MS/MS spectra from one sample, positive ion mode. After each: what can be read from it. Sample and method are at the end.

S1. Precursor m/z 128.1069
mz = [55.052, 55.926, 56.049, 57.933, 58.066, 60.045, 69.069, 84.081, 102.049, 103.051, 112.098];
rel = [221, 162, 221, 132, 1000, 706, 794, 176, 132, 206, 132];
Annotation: Likely formula C7H13NO ([M+H]+, ion C7H14NO+). This scan alone may not settle the call. Eluted at 11.8 min.
Peak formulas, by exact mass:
- 56.049 C3H6N+
- 58.066 C3H8N+
- 60.045 C2H6NO+
- 84.081 C5H10N+

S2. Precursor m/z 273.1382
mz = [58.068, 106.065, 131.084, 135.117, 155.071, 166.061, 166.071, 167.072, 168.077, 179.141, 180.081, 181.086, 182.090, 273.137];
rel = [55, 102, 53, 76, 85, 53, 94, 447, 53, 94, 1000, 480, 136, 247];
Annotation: Tentative composition C19H17N2+. This scan alone may not settle the call. Eluted at 12.1 min.
Peak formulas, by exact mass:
- 106.065 C7H8N+
- 167.072 C12H9N+•
- 180.081 C13H10N+
- 273.137 C19H17N2+ precursor

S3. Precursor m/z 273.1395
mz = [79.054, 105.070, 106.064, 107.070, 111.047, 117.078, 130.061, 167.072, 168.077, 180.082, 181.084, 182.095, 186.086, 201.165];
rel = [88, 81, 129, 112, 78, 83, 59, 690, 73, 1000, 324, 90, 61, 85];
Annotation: Likely formula C19H16N2 ([M+H]+, ion C19H17N2+). This scan alone may not settle the call. Eluted at 11.7 min.
Peak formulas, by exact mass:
- 79.054 C6H7+
- 105.070 C8H9+
- 106.064 C7H8N+
- 180.082 C13H10N+

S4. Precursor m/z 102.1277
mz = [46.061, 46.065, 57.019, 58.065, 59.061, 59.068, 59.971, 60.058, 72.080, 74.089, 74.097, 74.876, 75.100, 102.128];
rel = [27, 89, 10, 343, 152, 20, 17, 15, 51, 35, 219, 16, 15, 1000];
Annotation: Tentatively Triethylamine, CCN(CC)CC (C6H15N, [M+H]+). The call may need more than this one scan. Eluted at 12.1 min.
Chance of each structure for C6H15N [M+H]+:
- Triethylamine, CCN(CC)CC (57%)
- other (43%)
Peak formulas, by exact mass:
- 46.065 C2H8N+
- 58.065 C3H8N+
- 72.080 C4H10N+
- 74.097 C4H12N+
- 102.128 C6H16N+ precursor

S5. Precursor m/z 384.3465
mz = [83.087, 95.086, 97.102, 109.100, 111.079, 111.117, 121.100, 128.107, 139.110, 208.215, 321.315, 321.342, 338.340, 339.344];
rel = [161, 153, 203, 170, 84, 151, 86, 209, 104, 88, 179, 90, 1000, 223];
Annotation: Likely formula C23H45NO3 ([M+H]+, ion C23H46NO3+). Eluted at 11.8 min.

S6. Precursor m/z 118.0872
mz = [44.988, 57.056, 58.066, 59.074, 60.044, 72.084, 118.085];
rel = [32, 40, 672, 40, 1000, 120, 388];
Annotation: Precursor loses C2H4O2 to 58.066. Low-mass fragments fit 60.044 C2H6NO+, 58.066 C3H8N+. No confident formula. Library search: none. Eluted at 12.0 min.

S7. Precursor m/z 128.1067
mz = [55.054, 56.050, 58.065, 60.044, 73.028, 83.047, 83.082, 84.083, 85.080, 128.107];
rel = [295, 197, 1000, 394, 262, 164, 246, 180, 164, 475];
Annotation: Likely formula C7H13NO ([M+H]+, ion C7H14NO+). Eluted at 11.7 min.
Peak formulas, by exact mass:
- 55.054 C4H7+
- 56.050 C3H6N+
- 58.065 C3H8N+
- 60.044 C2H6NO+
- 128.107 C7H14NO+ precursor

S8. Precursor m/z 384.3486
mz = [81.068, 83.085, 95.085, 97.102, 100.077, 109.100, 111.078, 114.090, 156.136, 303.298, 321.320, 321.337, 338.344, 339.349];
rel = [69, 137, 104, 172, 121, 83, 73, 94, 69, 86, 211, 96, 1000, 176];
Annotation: Tentative composition C23H46NO3+. Eluted at 11.8 min.

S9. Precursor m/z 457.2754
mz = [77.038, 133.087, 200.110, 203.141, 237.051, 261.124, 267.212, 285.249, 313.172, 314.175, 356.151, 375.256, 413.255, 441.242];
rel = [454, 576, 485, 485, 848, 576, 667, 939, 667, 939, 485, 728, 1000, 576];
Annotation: Tentative composition C22H42NaO8+. Another ion of the same compound would help confirm this. Eluted at 11.8 min.

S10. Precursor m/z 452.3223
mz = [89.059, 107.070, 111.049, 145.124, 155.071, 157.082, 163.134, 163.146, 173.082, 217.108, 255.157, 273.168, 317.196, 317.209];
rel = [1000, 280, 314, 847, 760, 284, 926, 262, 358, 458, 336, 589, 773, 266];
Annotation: Tentative composition C22H46NO8+. This scan alone may not settle the call. Much of the strong signal is not assigned to this ion. Eluted at 12.0 min.

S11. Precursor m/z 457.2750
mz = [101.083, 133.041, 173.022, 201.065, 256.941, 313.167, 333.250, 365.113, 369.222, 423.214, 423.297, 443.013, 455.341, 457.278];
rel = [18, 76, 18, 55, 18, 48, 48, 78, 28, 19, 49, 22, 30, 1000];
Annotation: Tentative composition C22H42NaO8+. Another ion of the same compound would help confirm this. Eluted at 11.8 min.

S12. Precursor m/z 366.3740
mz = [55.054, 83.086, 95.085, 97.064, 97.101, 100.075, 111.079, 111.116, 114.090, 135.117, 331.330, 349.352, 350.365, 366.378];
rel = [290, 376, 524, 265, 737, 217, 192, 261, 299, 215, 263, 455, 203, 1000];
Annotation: Low-mass fragments fit 135.117 C10H15+, 111.116 C8H15+, 97.101 C7H13+, 95.085 C7H11+, 83.086 C6H11+, 55.054 C4H7+. No confident formula. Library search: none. Eluted at 11.9 min.

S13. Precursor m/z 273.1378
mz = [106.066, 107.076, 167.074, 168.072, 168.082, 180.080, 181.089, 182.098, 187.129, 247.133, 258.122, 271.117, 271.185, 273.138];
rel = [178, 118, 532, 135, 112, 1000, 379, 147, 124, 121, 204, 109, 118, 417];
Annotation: Tentative composition C19H17N2+. Eluted at 12.0 min.

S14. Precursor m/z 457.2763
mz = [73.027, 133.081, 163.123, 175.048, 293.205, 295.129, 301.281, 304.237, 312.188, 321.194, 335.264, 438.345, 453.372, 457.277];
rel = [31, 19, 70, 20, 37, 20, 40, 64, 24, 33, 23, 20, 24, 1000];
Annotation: Tentative composition C22H42NaO8+. Another ion of the same compound would help confirm this. Eluted at 12.0 min.

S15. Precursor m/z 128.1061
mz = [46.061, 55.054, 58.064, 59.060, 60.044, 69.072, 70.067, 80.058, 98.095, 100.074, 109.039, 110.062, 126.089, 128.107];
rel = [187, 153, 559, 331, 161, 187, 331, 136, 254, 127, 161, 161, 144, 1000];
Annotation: Composition C7H14NO+; not identified further. This scan alone may not settle the call. Eluted at 12.1 min.

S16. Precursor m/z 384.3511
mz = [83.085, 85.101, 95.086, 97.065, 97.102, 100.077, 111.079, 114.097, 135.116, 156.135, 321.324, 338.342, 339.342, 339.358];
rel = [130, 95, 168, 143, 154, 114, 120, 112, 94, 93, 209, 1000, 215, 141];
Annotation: Low-mass fragments fit 135.116 C10H15+, 97.102 C7H13+, 95.086 C7H11+, 85.101 C6H13+, 83.085 C6H11+. No confident formula. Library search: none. Eluted at 12.0 min.

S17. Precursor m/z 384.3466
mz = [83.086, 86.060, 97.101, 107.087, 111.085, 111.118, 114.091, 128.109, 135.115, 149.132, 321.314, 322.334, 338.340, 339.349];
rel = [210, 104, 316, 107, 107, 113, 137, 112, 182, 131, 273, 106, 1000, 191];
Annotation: Composition C23H46NO3+; not identified further. This scan alone may not settle the call. Eluted at 12.0 min.
Peak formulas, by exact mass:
- 83.086 C6H11+
- 86.060 C4H8NO+
- 97.101 C7H13+
- 114.091 C6H12NO+
- 149.132 C11H17+
- 321.314 C22H41O+
- 338.340 C22H44NO+

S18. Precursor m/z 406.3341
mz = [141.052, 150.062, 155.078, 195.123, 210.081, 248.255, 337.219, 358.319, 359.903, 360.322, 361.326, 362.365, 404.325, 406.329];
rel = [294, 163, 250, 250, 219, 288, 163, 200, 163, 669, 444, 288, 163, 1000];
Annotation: No confident formula. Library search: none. Eluted at 11.8 min.

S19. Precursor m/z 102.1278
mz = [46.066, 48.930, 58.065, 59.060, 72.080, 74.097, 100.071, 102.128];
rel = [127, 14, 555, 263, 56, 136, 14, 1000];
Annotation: Likely Triethylamine, CCN(CC)CC (C6H15N, [M+H]+). Likely class: Organonitrogen compounds. Eluted at 12.1 min.
Chance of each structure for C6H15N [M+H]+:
- Triethylamine, CCN(CC)CC (82%)
- other (18%)
Peak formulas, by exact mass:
- 46.066 C2H8N+
- 58.065 C3H8N+
- 72.080 C4H10N+
- 74.097 C4H12N+
- 102.128 C6H16N+ precursor

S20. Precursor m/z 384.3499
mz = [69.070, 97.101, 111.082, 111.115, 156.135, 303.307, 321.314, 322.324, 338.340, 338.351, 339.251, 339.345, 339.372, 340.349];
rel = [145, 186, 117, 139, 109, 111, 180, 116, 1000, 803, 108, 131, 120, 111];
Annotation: Low-mass fragments fit 97.101 C7H13+, 69.070 C5H9+. No confident formula. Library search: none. Eluted at 12.0 min.

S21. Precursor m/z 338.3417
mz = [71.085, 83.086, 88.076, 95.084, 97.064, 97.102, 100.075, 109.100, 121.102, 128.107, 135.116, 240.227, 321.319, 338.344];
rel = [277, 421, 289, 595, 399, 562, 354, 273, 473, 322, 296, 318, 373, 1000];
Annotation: Composition C22H44NO+; not identified further. Eluted at 11.9 min.

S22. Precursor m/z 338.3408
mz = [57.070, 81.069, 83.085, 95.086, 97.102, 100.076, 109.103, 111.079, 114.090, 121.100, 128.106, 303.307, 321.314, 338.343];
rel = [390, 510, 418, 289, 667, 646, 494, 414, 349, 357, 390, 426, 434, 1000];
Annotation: Composition C22H44NO+; not identified further. Eluted at 11.9 min.

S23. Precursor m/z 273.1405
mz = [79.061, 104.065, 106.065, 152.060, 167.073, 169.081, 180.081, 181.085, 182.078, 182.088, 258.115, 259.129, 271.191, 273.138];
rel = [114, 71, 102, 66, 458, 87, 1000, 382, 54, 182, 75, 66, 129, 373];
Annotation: Low-mass fragments fit 106.065 C7H8N+. No confident formula. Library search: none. Eluted at 12.1 min.

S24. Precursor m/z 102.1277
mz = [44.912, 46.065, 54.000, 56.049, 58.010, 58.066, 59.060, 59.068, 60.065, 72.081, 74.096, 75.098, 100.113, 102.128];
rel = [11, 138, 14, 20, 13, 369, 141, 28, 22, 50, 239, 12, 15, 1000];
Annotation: Likely Triethylamine, CCN(CC)CC (C6H15N, [M+H]+). Likely class: Organonitrogen compounds. Eluted at 12.1 min.
Chance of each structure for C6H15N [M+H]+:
- Triethylamine, CCN(CC)CC (81%)
- other (19%)
Peak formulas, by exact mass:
- 46.065 C2H8N+
- 58.066 C3H8N+
- 72.081 C4H10N+
- 74.096 C4H12N+
- 102.128 C6H16N+ precursor

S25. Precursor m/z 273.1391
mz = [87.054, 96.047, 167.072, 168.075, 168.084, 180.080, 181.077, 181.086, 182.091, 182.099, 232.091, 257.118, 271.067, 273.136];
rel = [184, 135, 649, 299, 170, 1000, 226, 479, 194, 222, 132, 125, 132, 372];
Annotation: Tentative composition C19H17N2+. This scan alone may not settle the call. Eluted at 11.7 min.

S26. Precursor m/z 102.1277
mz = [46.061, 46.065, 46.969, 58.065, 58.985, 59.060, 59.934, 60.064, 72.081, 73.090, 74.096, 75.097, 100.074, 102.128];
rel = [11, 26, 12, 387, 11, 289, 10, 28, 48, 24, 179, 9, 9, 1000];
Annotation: Tentative composition C6H16N+. The call may need more than this one scan. Eluted at 11.9 min.
Chance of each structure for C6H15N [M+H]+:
- Triethylamine, CCN(CC)CC (52%)
- other (48%)
Peak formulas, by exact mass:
- 46.065 C2H8N+
- 58.065 C3H8N+
- 72.081 C4H10N+
- 74.096 C4H12N+
- 102.128 C6H16N+ precursor

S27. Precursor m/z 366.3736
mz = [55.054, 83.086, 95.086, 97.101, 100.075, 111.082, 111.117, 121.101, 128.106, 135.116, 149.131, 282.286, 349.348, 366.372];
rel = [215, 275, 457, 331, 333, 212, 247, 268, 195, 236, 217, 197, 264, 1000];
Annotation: Probably FA 24:1 amide, C24H47NO, as [M+H]+. Eluted at 11.8 min.

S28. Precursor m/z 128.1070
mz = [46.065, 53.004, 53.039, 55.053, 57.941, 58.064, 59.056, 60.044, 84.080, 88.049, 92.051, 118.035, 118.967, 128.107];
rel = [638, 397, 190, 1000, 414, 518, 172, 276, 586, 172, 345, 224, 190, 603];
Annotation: Likely formula C7H13NO ([M+H]+, ion C7H14NO+). Eluted at 11.7 min.

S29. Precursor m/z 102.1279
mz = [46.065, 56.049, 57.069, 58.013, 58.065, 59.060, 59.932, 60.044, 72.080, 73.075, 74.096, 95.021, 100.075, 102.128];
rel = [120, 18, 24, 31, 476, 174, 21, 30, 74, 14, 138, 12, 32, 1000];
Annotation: Likely Triethylamine, CCN(CC)CC (C6H15N, [M+H]+). Likely class: Organonitrogen compounds. Eluted at 11.9 min.
Chance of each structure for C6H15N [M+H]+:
- Triethylamine, CCN(CC)CC (81%)
- other (19%)
Peak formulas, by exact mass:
- 46.065 C2H8N+
- 57.069 C4H9+
- 58.065 C3H8N+
- 72.080 C4H10N+
- 74.096 C4H12N+
- 102.128 C6H16N+ precursor

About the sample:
Organism: Dictyotales
MS platform: UHPLC-ESI-MS qTof
Preparation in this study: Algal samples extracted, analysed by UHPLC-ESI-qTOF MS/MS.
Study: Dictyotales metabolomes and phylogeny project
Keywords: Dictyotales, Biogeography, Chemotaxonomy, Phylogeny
